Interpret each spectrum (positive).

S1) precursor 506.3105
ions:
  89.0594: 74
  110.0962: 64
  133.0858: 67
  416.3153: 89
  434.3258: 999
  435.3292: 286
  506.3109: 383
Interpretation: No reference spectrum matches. No formula scored well. Low-mass fragments fit 110.0962 C7H12N+, 89.0594 C4H9O2+. RT = 286 s

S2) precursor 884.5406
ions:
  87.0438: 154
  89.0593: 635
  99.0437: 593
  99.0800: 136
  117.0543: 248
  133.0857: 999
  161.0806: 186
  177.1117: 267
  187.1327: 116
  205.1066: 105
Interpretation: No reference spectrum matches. No formula scored well. Low-mass fragments fit 117.0543 C5H9O3+, 89.0593 C4H9O2+, 87.0438 C4H7O2+. Often a marker: 89.0593 (polyethylene glycol unit); isomers are possible. RT = 286 s

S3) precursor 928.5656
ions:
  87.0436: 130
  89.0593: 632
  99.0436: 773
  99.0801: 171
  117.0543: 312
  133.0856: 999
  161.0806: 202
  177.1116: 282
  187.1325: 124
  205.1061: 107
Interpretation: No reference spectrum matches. No formula scored well. Low-mass fragments fit 117.0543 C5H9O3+, 89.0593 C4H9O2+, 87.0436 C4H7O2+. Often a marker: 89.0593 (polyethylene glycol unit); isomers are possible. RT = 288 s

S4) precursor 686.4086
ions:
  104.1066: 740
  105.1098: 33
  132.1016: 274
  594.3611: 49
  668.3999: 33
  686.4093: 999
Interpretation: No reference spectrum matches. Candidate ion formulas, none certain: C35H60NO12+, score 0.56; C33H61NNaO12+, score 0.19. Assuming C35H60NO12+: main product ions: 668.3999 C35H58NO11+, 594.3611 C32H52NO9+, 132.1016 C6H14NO2+, 104.1066 C5H14NO+. RT = 289 s

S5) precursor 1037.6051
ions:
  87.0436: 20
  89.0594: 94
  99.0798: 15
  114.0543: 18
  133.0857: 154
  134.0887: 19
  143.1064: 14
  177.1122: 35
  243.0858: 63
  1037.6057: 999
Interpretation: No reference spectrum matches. No formula scored well. Low-mass fragments fit 143.1064 C8H15O2+, 114.0543 C5H8NO2+, 89.0594 C4H9O2+, 87.0436 C4H7O2+. Often a marker: 89.0594 (polyethylene glycol unit); isomers are possible. RT = 289 s

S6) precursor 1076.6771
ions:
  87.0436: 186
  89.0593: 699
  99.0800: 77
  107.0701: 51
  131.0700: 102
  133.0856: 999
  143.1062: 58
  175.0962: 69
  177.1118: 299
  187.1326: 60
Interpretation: Best ion formula, uncertain: C48H102NO24+. RT = 291 s.
Assigned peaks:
- m/z 87.0436 C4H7O2+
- m/z 89.0593 C4H9O2+
- m/z 99.0800 C6H11O+
- m/z 107.0701 C4H11O3+
- m/z 131.0700 C6H11O3+
- m/z 143.1062 C8H15O2+
- m/z 175.0962 C8H15O4+
- m/z 177.1118 C8H17O4+
- m/z 187.1326 C10H19O3+
Chance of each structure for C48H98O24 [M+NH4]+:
- OCCOCCOCCOCCOCCOCCOCCOCCOCCOCCOCCOCCCCOCCOCCOCCOCCOCCOCCOCCOCCOCCOCCOCCO: 0.15
- CCC(COCCOCCOCCOCCOCCOCCOCCO)(COCCOCCOCCOCCOCCOCCOCCO)COCCOCCOCCOCCOCCOCCOCCO (in silico): 0.06
- none of these: 0.79

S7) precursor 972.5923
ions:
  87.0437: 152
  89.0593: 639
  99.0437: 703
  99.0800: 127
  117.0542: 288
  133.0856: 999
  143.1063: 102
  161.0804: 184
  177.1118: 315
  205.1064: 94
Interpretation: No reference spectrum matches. No formula scored well. Low-mass fragments fit 117.0542 C5H9O3+, 89.0593 C4H9O2+, 87.0437 C4H7O2+. Often a marker: 89.0593 (polyethylene glycol unit); isomers are possible. RT = 293 s

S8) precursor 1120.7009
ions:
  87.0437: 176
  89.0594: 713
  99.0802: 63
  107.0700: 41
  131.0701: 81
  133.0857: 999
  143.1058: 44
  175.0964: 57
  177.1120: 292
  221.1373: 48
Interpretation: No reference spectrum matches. No formula scored well. Low-mass fragments fit 131.0701 C6H11O3+, 89.0594 C4H9O2+, 87.0437 C4H7O2+. Often a marker: 89.0594 (polyethylene glycol unit); isomers are possible. RT = 296 s

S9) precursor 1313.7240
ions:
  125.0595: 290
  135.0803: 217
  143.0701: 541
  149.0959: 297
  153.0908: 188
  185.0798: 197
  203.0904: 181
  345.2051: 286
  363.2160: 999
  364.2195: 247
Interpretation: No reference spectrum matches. No formula scored well. Low-mass fragments fit 149.0959 C10H13O+, 143.0701 C7H11O3+, 135.0803 C9H11O+, 125.0595 C7H9O2+. RT = 298 s

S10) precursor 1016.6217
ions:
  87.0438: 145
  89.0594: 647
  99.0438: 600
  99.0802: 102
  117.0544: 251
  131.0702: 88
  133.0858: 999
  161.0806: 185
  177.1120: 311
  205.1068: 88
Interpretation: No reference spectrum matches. No formula scored well. Low-mass fragments fit 131.0702 C6H11O3+, 117.0544 C5H9O3+, 89.0594 C4H9O2+, 87.0438 C4H7O2+. Often a marker: 89.0594 (polyethylene glycol unit); isomers are possible. RT = 298 s

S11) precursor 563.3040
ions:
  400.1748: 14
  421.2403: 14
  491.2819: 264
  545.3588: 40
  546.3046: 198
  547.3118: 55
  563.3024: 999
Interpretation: Ion formula C25H48NaO12+; adduct and structure open. Another ion of the same compound would help confirm this. RT = 300 s

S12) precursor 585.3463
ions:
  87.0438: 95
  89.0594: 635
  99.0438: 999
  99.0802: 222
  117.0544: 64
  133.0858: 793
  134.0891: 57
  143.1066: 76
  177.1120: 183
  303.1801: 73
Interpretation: Likely formula C27H52O13 ([M+H]+, ion C27H53O13+). RT = 307 s.
Assigned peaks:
- m/z 87.0438 C4H7O2+
- m/z 89.0594 C4H9O2+
- m/z 99.0438 C5H7O2+
- m/z 99.0802 C6H11O+
- m/z 117.0544 C5H9O3+
- m/z 143.1066 C8H15O2+
- m/z 177.1120 C8H17O4+
- m/z 303.1801 C15H27O6+

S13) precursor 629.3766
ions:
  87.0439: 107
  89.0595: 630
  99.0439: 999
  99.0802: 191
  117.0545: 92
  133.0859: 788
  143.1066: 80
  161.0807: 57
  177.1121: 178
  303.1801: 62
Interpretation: Best ion formula, uncertain: C29H57O14+. RT = 310 s.
Assigned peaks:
- m/z 87.0439 C4H7O2+
- m/z 89.0595 C4H9O2+
- m/z 99.0439 C5H7O2+
- m/z 99.0802 C6H11O+
- m/z 117.0545 C5H9O3+
- m/z 143.1066 C8H15O2+
- m/z 161.0807 C7H13O4+
- m/z 177.1121 C8H17O4+
- m/z 303.1801 C15H27O6+

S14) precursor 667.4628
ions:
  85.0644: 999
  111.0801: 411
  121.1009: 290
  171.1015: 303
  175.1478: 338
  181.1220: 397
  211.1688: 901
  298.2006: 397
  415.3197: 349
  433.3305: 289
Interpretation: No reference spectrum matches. Candidate ion formulas, none certain: C35H63N4O8+, score 0.29. Low-mass fragments fit 171.1015 C9H15O3+, 121.1009 C9H13+. RT = 314 s

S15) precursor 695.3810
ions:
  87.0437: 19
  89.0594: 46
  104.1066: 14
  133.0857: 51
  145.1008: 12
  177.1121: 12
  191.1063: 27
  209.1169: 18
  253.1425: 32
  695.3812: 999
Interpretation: Likely formula C31H60O15 ([M+Na]+, ion C31H60NaO15+). Another ion of the same compound would help confirm this. RT = 315 s.
Assigned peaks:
- m/z 87.0437 C4H7O2+
- m/z 89.0594 C4H9O2+
- m/z 145.1008 C11H13+
- m/z 177.1121 C8H17O4+
- m/z 191.1063 C12H15O2+
- m/z 209.1169 C12H17O3+
- m/z 253.1425 C14H21O4+
- m/z 695.3812 precursor

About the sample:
Source: Ostreopsis
Acquired on: LTQ Orbitrap Elite
Preparation in this study: Culture supernatant extracted by solid phase extraction on PPL at pH 2 or pH 8, eluted with methanol; LC-MS/MS on LTQ Orbitrap Elite, HCD 25 fragmentation in some runs.
Sample metadata: extract: PPL solid phase extraction at pH 8; method: HCD 25 fragmentation; material: culture supernatant
Dataset: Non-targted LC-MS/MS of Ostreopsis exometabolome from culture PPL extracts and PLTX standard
Tags: Ostreopsis, DOM, exometabolome
